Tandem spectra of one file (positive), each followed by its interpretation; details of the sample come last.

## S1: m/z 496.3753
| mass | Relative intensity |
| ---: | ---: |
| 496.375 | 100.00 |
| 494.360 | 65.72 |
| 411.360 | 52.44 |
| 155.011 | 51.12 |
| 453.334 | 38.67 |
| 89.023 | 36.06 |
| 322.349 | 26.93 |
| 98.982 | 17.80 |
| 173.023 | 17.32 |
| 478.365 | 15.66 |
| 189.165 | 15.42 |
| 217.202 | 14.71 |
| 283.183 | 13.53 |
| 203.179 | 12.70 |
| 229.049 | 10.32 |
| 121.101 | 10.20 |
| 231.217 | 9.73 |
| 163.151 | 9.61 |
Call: The ion is C25H55NO6P+. Likely class: Glycerophospholipids. A better scan would help confirm this. RT 578 s.
Peak formulas, by exact mass: 89.023 = C3H5O3+; 121.101 = C9H13+; 155.011 = C3H8O5P+; 189.165 = C14H21+; 203.179 = C15H23+; 322.349 = C22H44N+ loss of C3H11O6P; 453.334 = C23H50O6P+ loss of C2H5N; 478.365 = C25H53NO5P+ loss of H2O; 496.375 = C25H55NO6P+ precursor

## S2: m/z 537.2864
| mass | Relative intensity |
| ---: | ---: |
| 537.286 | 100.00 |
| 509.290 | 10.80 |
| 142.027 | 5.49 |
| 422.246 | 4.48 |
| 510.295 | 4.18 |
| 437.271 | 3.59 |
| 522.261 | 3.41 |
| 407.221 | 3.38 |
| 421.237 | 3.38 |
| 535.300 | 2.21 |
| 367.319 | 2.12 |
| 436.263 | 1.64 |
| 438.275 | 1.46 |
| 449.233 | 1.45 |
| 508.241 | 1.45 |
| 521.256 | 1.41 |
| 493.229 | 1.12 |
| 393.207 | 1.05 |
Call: Ion C33H37N4O3+, likely [M+H]+ of C33H36N4O3; structure open. Likely class: Tetrapyrroles and derivatives. A better scan would help confirm this. RT 577 s.
Peak formulas, by exact mass: 393.207 = C26H25N4+ loss of C7H12O3; 421.237 = C28H29N4+ loss of C5H8O3; 437.271 = C29H33N4+ loss of C4H4O3; 449.233 = C29H29N4O+ loss of C4H8O2; 509.290 = C32H37N4O2+ loss of CO; 521.256 = C32H33N4O3+ loss of CH4; 537.286 = C33H37N4O3+ precursor

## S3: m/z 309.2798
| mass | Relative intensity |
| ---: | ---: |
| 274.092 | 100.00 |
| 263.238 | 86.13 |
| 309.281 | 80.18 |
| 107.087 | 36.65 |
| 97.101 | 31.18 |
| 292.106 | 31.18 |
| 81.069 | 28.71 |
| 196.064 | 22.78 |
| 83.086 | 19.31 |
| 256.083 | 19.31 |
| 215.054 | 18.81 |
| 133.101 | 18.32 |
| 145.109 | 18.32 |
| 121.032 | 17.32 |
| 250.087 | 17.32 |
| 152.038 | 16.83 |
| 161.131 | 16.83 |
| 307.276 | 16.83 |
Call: Tentative composition C20H37O2+. Much of the strong signal is not assigned to this ion. RT 578 s.

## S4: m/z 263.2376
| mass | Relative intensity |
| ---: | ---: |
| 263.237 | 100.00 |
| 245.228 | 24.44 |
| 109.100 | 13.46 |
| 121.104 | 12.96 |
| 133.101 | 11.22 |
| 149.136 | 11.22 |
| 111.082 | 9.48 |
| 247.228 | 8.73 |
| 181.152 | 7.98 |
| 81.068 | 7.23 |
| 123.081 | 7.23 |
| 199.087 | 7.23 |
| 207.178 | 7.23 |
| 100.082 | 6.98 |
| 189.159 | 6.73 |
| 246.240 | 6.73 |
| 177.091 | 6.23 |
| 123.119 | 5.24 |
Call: The ion is C18H31O+. RT 578 s.

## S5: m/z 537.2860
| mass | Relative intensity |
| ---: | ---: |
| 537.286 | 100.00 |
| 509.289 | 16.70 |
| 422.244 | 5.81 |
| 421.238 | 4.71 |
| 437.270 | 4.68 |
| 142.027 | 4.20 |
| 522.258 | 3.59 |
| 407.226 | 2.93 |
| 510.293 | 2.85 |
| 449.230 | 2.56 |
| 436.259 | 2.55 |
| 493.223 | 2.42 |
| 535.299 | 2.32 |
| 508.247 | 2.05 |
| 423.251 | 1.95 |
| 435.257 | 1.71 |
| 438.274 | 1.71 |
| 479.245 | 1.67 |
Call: Ion C33H37N4O3+, likely [M+H]+ of C33H36N4O3; structure open. A better scan would help confirm this. RT 576 s.
Peak formulas, by exact mass: 407.226 = C27H27N4+ loss of C6H10O3; 421.238 = C28H29N4+ loss of C5H8O3; 422.244 = C25H32N3O3+ loss of C8H5N; 435.257 = C29H31N4+ loss of C4H6O3; 437.270 = C29H33N4+ loss of C4H4O3; 479.245 = C30H31N4O2+ loss of C3H6O; 493.223 = C30H29N4O3+ loss of C3H8; 509.289 = C32H37N4O2+ loss of CO; 537.286 = C33H37N4O3+ precursor

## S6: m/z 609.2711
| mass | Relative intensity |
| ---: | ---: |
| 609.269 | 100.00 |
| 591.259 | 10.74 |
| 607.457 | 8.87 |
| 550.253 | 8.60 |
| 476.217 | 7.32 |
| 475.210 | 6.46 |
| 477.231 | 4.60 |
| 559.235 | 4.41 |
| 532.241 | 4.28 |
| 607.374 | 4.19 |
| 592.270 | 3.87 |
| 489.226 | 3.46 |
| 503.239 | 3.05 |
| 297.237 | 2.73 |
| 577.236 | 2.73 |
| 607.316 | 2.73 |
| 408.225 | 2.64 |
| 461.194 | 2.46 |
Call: Tentative composition C35H37N4O6+. Likely class: Tetrapyrroles and derivatives. RT 577 s.
Peak formulas, by exact mass: 461.194 = C28H29O6+ loss of C7H8N4; 475.210 = C29H31O6+ loss of C6H6N4; 477.231 = C30H29N4O2+ loss of C5H8O4; 559.235 = C34H31N4O4+ loss of CH6O2; 591.259 = C35H35N4O5+ loss of H2O; 609.269 = C35H37N4O6+ precursor

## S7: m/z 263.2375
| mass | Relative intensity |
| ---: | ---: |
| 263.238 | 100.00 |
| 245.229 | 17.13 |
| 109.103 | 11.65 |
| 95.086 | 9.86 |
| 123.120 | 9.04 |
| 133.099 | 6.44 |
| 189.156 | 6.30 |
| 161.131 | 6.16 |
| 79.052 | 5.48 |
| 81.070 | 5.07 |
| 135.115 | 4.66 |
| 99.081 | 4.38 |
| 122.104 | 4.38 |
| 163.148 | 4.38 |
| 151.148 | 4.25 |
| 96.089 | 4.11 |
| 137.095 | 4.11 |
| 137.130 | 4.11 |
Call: The ion is C18H31O+. RT 576 s.

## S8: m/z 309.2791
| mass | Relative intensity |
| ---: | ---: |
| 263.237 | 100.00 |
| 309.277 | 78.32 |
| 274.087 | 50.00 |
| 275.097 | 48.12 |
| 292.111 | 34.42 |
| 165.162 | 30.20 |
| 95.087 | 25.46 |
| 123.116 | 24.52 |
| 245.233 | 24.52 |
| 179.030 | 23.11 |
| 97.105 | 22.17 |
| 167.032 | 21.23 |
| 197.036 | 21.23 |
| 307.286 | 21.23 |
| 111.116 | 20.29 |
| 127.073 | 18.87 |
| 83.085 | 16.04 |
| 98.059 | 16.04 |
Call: Tentative composition C20H37O2+. Much of the strong signal is not assigned to this ion. RT 577 s.

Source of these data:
Source: Mus musculus
Instrument: maXis
Preparation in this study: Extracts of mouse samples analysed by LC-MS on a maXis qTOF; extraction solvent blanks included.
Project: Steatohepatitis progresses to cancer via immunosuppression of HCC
Keywords: HCC, NAFLD, NASH
MassIVE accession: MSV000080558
